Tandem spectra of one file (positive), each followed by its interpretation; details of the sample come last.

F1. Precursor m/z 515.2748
data = [(70.065, 10, "C4H8N+"), (84.081, 6, "C5H10N+"), (116.071, 10, "C5H10NO2+"), (138.091, 14, "C8H12NO+"), (166.086, 9, "C9H12NO2+"), (217.122, 5, "C14H17O2+"), (252.087, 6, "C12H14NO5+"), (281.150, 20, "C14H21N2O4+"), (312.160, 10, "C19H22NO3+"), (354.207, 19, "C22H28NO3+ (loss of C6H11NO4)"), (372.217, 20, "C22H30NO4+ (loss of C6H9NO3)"), (400.212, 7, "C23H30NO5+ (loss of C5H9NO2)"), (497.265, 11, "C28H37N2O6+ (loss of H2O)"), (515.275, 100, "precursor")]
Annotation: Best ion formula, uncertain: C28H39N2O7+. This ion alone may not settle the call. Confidence 0.80. Eluted at 4.7 min.

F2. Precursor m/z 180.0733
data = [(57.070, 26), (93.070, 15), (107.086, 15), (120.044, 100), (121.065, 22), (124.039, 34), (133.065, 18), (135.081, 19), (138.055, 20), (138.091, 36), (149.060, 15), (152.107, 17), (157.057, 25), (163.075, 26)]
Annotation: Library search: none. No confident formula. Small ions: 107.086 C8H11+, 57.070 C4H9+. Eluted at 4.7 min.

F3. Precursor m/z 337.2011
data = [(83.049, 4), (95.049, 6, "C6H7O+"), (105.070, 13, "C8H9+"), (111.044, 100, "C6H7O2+"), (129.055, 20, "C6H9O3+"), (145.101, 4, "C11H13+ (loss of C8H16O5)"), (147.117, 46, "C11H15+ (loss of C8H14O5)"), (165.091, 4, "C10H13O2+ (loss of C9H16O3)"), (165.127, 14, "C11H17O+ (loss of C8H12O4)"), (193.123, 5, "C12H17O2+ (loss of C7H12O3)"), (240.967, 10), (259.169, 13, "C17H23O2+ (loss of C2H6O3)"), (277.180, 35, "C17H25O3+ (loss of C2H4O2)"), (278.183, 4)]
Annotation: Likely formula C19H28O5 ([M+H]+, ion C19H29O5+). Confidence 0.85. Eluted at 4.7 min.

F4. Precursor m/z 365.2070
data = [(123.044, 1), (138.091, 4, "C8H12NO+"), (150.091, 2), (156.102, 29, "C8H14NO2+"), (157.105, 1), (168.102, 2), (287.176, 17, "C17H23N2O2+ (loss of C2H6O3)"), (288.180, 2), (305.186, 18, "C17H25N2O3+ (loss of C2H4O2)"), (306.190, 2), (323.197, 100, "C17H27N2O4+ (loss of C2H2O)"), (324.200, 11), (346.209, 1), (365.207, 9, "precursor")]
Annotation: Best ion formula, uncertain: C19H29N2O5+. Confidence 0.53. Eluted at 4.7 min.

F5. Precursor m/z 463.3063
data = [(85.065, 41, "C5H9O+"), (113.060, 36, "C6H9O2+"), (123.080, 11, "C8H11O+"), (267.174, 70), (285.185, 22, "C19H25O2+ (loss of C8H18O4)"), (297.221, 16, "C21H29O+ (loss of C6H14O5)"), (391.263, 17, "C27H35O2+ (loss of H8O4)"), (409.273, 41, "C27H37O3+ (loss of 3 H2O)"), (426.272, 13), (427.284, 63, "C27H39O4+ (loss of 2 H2O)"), (428.287, 10), (445.295, 63, "C27H41O5+ (loss of H2O)"), (446.298, 10), (463.305, 100, "precursor")]
Annotation: Likely formula C27H42O6 ([M+H]+, ion C27H43O6+). Likely class: Steroids and steroid derivatives. Confidence 0.91. Eluted at 4.8 min.

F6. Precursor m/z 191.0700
data = [(81.034, 3, "C5H5O+ (loss of C6H6O2)"), (91.054, 5, "C7H7+ (loss of C4H4O3)"), (103.054, 21, "C8H7+ (loss of C3H4O3)"), (105.070, 5, "C8H9+ (loss of C3H2O3)"), (121.065, 3, "C8H9O+ (loss of C3H2O2)"), (131.049, 11, "C9H7O+ (loss of C2H4O2)"), (132.057, 3, "C9H8O+•"), (135.081, 18, "C9H11O+ (loss of C2O2)"), (149.060, 14, "C9H9O2+ (loss of C2H2O)"), (159.044, 7, "C10H7O2+ (loss of CH4O)"), (163.075, 18, "C10H11O2+ (loss of CO)"), (174.055, 22), (177.055, 5, "C10H9O3+ (loss of CH2)"), (191.070, 100, "precursor")]
Annotation: Ion formula C11H11O3+; adduct and structure open. Confidence 0.99. Eluted at 4.8 min.

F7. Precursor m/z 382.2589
data = [(105.070, 11, "C8H9+"), (111.044, 82, "C6H7O2+"), (129.055, 20, "C6H9O3+"), (145.101, 14, "C11H13+"), (147.117, 51, "C11H15+"), (165.128, 27, "C11H17O+"), (193.123, 20, "C12H17O2+ (loss of C9H19NO3)"), (198.113, 10, "C10H16NO3+ (loss of C11H20O2)"), (259.169, 23), (277.180, 100, "C17H25O3+ (loss of C4H11NO2)"), (278.183, 13), (337.201, 13, "C19H29O5+ (loss of C2H7N)"), (341.136, 15), (345.234, 11)]
Annotation: Likely formula C21H32O5 ([M+NH4]+, ion C21H36NO5+). Confidence 0.82. Eluted at 4.8 min.

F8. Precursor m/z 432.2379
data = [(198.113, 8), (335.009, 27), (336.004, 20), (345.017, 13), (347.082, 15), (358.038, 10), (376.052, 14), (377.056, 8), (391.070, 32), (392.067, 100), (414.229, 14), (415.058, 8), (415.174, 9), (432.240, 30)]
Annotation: Ion formula C24H34NO6+; adduct and structure open. A better scan would help confirm this. Much of the strong signal is not assigned to this ion. Eluted at 4.8 min.

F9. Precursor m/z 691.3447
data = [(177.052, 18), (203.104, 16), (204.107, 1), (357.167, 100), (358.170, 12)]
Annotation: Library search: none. Tentative formulas, best first: C38H52NaO10+ (95% of fragment height). Eluted at 4.8 min.

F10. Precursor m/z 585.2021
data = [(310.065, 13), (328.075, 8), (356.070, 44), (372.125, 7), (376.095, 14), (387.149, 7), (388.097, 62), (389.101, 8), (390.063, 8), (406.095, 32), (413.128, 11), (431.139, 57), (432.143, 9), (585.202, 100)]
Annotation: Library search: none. Tentative formulas, best first: C36H29N2O6+ (90% of fragment height). Eluted at 4.8 min.

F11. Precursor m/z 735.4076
data = [(177.052, 3), (203.104, 1), (247.167, 30, "C14H24NaO2+"), (248.170, 3), (357.167, 8, "C19H26NaO5+"), (358.170, 1), (391.143, 1), (392.067, 2), (401.230, 100, "C22H34NaO5+"), (402.233, 15), (445.070, 2), (448.129, 2), (483.024, 1), (539.088, 3)]
Annotation: Likely formula C41H60O10 ([M+Na]+, ion C41H60NaO10+). This ion alone may not settle the call. Confidence 0.71. Eluted at 4.8 min.

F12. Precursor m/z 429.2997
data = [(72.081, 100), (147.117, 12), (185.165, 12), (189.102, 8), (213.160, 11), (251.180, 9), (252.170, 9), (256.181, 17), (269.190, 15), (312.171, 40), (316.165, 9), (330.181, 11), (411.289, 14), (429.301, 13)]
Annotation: Ion formula C27H41O4+; adduct and structure open. A better scan would help confirm this. Eluted at 4.8 min.

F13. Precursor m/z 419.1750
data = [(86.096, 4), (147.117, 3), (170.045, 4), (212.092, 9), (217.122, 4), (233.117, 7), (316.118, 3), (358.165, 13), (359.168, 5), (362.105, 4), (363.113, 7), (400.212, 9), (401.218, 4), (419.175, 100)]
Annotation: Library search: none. No confident formula. Mass differences fit C4H8 to 363.113. Small ions: 170.045 C7H8NO4+, 147.117 C11H15+, 86.096 C5H12N+. Eluted at 4.8 min.

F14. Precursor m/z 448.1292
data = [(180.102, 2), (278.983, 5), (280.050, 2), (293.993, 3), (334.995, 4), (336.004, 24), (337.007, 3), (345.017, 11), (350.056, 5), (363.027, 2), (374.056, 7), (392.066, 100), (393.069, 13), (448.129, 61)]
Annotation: Likely metal adduct ion. Confidence 0.50. Eluted at 4.8 min.

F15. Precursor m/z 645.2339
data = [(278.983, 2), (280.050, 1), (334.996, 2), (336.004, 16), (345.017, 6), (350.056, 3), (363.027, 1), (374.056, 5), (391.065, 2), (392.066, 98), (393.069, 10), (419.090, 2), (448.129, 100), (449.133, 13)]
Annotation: Best ion formula, uncertain: C33H39O13+. What was isolated is the M+2 isotope of that ion. Eluted at 4.8 min.

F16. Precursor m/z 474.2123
data = [(74.060, 18, "C3H8NO+"), (120.066, 37, "C4H10NO3+"), (226.071, 28, "C10H12NO5+"), (233.117, 32, "C14H17O3+"), (269.190, 20, "C19H25O+"), (329.211, 26, "C21H29O3+ (loss of C4H3NO5)"), (372.144, 28, "C20H22NO6+ (loss of C5H10O2)"), (378.051, 68), (414.191, 100, "C23H28NO6+ (loss of C2H4O2)"), (429.249, 18), (433.116, 31), (434.114, 71), (457.257, 25), (474.212, 25, "precursor")]
Annotation: Best ion formula, uncertain: C25H32NO8+. Confidence 0.77. Eluted at 4.8 min.

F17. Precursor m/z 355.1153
data = [(111.044, 6, "C6H7O2+"), (147.117, 3, "C11H15+"), (177.052, 20, "C8H10NaO3+ (loss of C10H10O3)"), (201.089, 23, "C11H14NaO2+ (loss of C7H6O4)"), (212.972, 2), (226.951, 2), (240.967, 3), (253.999, 11), (272.009, 6), (277.180, 4), (311.125, 15, "C17H20NaO4+ (loss of CO2)"), (312.129, 2), (328.072, 11), (355.116, 100, "precursor")]
Annotation: Likely formula C18H20O6 ([M+Na]+, ion C18H20NaO6+). This ion alone may not settle the call. Confidence 0.74. Eluted at 4.9 min.

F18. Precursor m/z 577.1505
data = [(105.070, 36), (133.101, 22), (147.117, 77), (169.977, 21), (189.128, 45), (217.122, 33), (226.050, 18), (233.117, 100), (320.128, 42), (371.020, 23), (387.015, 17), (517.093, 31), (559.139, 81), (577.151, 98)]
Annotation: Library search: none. Tentative formulas, best first: C22H29N2O16+ (89% of fragment height). Assuming C22H29N2O16+: assigned ions: 559.139 C22H27N2O15+, 517.093 C19H21N2O15+, 387.015 C9H11N2O15+, 371.020 C9H11N2O14+, 320.128 C20H18NO3+, 233.117 C14H17O3+, 226.050 C13H8NO3+, 217.122 C14H17O2+, 189.128 C13H17O+, 147.117 C11H15+, 133.101 C10H13+, 105.070 C8H9+. Mass differences fit H2O to 559.139. Eluted at 4.9 min.

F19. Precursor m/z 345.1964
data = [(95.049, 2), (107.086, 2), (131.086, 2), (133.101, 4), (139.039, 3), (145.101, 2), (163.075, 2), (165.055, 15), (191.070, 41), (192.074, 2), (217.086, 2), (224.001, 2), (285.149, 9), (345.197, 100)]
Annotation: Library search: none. No confident formula. Small ions: 139.039 C7H7O3+, 133.101 C10H13+, 95.049 C6H7O+. Eluted at 4.9 min.

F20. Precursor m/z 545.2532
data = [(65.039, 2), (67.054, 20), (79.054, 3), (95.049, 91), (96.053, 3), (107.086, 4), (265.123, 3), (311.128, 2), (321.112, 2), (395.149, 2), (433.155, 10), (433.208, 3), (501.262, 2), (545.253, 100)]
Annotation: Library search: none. Tentative formulas, best first: C25H41N2O9S+ (89% of fragment height). Small ions: 95.049 C6H7O+, 67.054 C5H7+. Eluted at 4.9 min.

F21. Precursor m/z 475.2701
data = [(135.081, 17, "C9H11O+"), (315.196, 11, "C20H27O3+ (loss of C7H12O4)"), (343.190, 16, "C21H27O4+ (loss of C6H12O3)"), (371.185, 9, "C22H27O5+ (loss of C5H12O2)"), (378.051, 37), (393.242, 9, "C26H33O3+ (loss of CH6O4)"), (411.252, 8, "C26H35O4+ (loss of CH2O2 + H2O)"), (421.237, 20, "C27H33O4+ (loss of 3 H2O)"), (434.114, 41), (435.116, 8), (439.247, 100, "C27H35O5+ (loss of 2 H2O)"), (440.251, 19), (457.257, 38, "C27H37O6+ (loss of H2O)"), (475.269, 43, "precursor")]
Annotation: Likely formula C27H38O7 ([M+H]+, ion C27H39O7+). Confidence 0.80. Eluted at 4.9 min.
Candidates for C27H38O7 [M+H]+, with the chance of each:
Lucidenic acid B, CC(CCC(=O)O)C1CC(=O)C2(C)C3=C(C(=O)C(O)C12C)C1(C)CCC(=O)C(C)(C)C1CC3O, p=18%
Ganoderlactone D, CC1(C2CC(=O)C3(C)C4=C(C(=O)C(O)C23C)C2(C)CCC(O)C(C)(C)C2CC4O)CCC(=O)O1, p=5%
something else, p=77%

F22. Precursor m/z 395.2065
data = [(81.070, 6, "C6H9+"), (95.049, 6, "C6H7O+"), (105.070, 13, "C8H9+"), (111.044, 100, "C6H7O2+"), (129.055, 17, "C6H9O3+"), (145.101, 31, "C11H13+"), (147.117, 8, "C11H15+"), (163.112, 30, "C11H15O+"), (165.091, 7, "C10H13O2+"), (190.050, 6), (275.164, 48, "C17H23O3+ (loss of C4H8O4)"), (335.185, 23, "C19H27O5+ (loss of C2H4O2)"), (336.124, 6), (378.170, 8)]
Annotation: Likely formula C21H30O7 ([M+H]+, ion C21H31O7+). Confidence 0.89. Eluted at 4.9 min.

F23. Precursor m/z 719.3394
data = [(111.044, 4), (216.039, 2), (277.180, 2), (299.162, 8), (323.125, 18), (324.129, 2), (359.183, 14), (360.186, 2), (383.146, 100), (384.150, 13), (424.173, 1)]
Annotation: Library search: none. Tentative formulas, best first: C39H52NaO11+ (96% of fragment height). Eluted at 4.9 min.

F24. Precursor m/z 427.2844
data = [(81.070, 10, "C6H9+"), (85.065, 22, "C5H9O+"), (91.054, 9, "C7H7+"), (105.070, 38, "C8H9+"), (113.060, 13, "C6H9O2+"), (119.086, 10, "C9H11+"), (147.117, 100, "C11H15+"), (148.120, 9), (165.128, 10, "C11H17O+"), (249.164, 10, "C19H21+ (loss of C8H18O4)"), (261.040, 43), (267.175, 39, "C19H23O+ (loss of C8H16O3)"), (409.274, 20, "C27H37O3+ (loss of H2O)"), (427.284, 17, "precursor")]
Annotation: Likely formula C27H38O4 ([M+H]+, ion C27H39O4+). Confidence 0.82. Eluted at 4.9 min.

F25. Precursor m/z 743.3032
data = [(216.039, 2), (323.125, 17, "C18H20NaO4+"), (324.129, 2), (383.146, 100, "C20H24NaO6+"), (384.150, 13)]
Annotation: Best ion formula, uncertain: C40H48NaO12+. Confidence 0.79. Eluted at 4.9 min.

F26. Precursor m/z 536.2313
data = [(85.065, 29, "C5H9O+"), (105.070, 14, "C8H9+"), (144.066, 16, "C6H10NO3+"), (147.117, 22, "C11H15+"), (152.034, 15, "C7H6NO3+"), (187.148, 13, "C14H19+"), (188.055, 32, "C7H10NO5+"), (225.164, 17, "C17H21+"), (227.180, 40, "C17H23+"), (245.190, 15, "C17H25O+"), (414.227, 36, "C24H32NO5+ (loss of C3H6O3S)"), (473.087, 77), (491.097, 100), (536.232, 32, "precursor")]
Annotation: Best ion formula, uncertain: C27H38NO8S+. A better scan would help confirm this. Confidence 0.74. Eluted at 4.9 min.

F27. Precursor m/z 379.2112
data = [(95.049, 48, "C6H7O+"), (109.101, 69, "C8H13+"), (119.086, 65, "C9H11+"), (123.044, 61, "C7H7O2+"), (145.101, 44, "C11H13+"), (147.117, 50, "C11H15+"), (187.148, 43, "C14H19+ (loss of C7H12O6)"), (189.164, 55, "C14H21+ (loss of C7H10O6)"), (221.154, 47, "C14H21O2+ (loss of C7H10O4)"), (240.967, 100), (343.189, 51), (343.227, 65), (361.200, 51, "C21H29O5+ (loss of H2O)"), (379.211, 63, "precursor")]
Annotation: Ion formula C21H31O6+; adduct and structure open. Confidence 0.98. Eluted at 4.9 min.

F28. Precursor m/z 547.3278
data = [(81.070, 17, "C6H9+"), (95.086, 20, "C7H11+"), (107.086, 18, "C8H11+"), (109.101, 14, "C8H13+"), (121.101, 13, "C9H13+"), (135.117, 15, "C10H15+"), (147.117, 18, "C11H15+"), (349.253, 14, "C25H33O+ (loss of C6H14O7)"), (367.263, 37, "C25H35O2+ (loss of C6H12O6)"), (385.274, 100, "C25H37O3+ (loss of C6H10O5)"), (386.277, 15), (392.066, 13), (425.269, 17, "C27H37O4+ (loss of C4H10O4)"), (448.128, 13)]
Annotation: Likely formula C31H46O8 ([M+H]+, ion C31H47O8+). A better scan would help confirm this. Confidence 0.78. Eluted at 4.9 min.

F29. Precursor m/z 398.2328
data = [(84.044, 33, "C4H6NO+"), (102.055, 34, "C4H8NO2+"), (152.034, 47, "C7H6NO3+"), (159.117, 24, "C12H15+"), (170.045, 40, "C7H8NO4+"), (173.133, 42, "C13H17+"), (188.055, 100), (201.164, 24, "C15H21+ (loss of C9H11NO4)"), (210.113, 23, "C11H16NO3+ (loss of C13H16O)"), (229.195, 44, "C17H25+ (loss of C7H7NO4)"), (354.206, 26, "C22H28NO3+ (loss of C2H4O)"), (370.238, 45, "C23H32NO3+ (loss of CO)"), (380.222, 24, "C24H30NO3+ (loss of H2O)"), (398.234, 96, "precursor")]
Annotation: Likely formula C24H31NO4 ([M+H]+, ion C24H32NO4+). Likely class: Pyrrolines. Confidence 0.92. Eluted at 4.9 min.
Candidates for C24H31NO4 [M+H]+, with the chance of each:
Altercrasin E, CC=CC1C=C2C=CC3CC(C)CCC3C2(C)C(=O)C12C(=O)NC(C(C)O)C2=O, p=15%
CC=CC=CC1C=CC2CC(C)C=CC2C1(C)C(O)=C1C(=O)NC(C(C)O)C1=O (in silico), p=10%
something else, p=75%

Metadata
Sample origin: Alternaria
Mass spectrometer: Q Exactive
Method: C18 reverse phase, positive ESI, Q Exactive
Material: fungal culture extract
Time: 3 weeks
Extract: ethyl acetate
Title: Chemical and Genetic Fungal Diversity
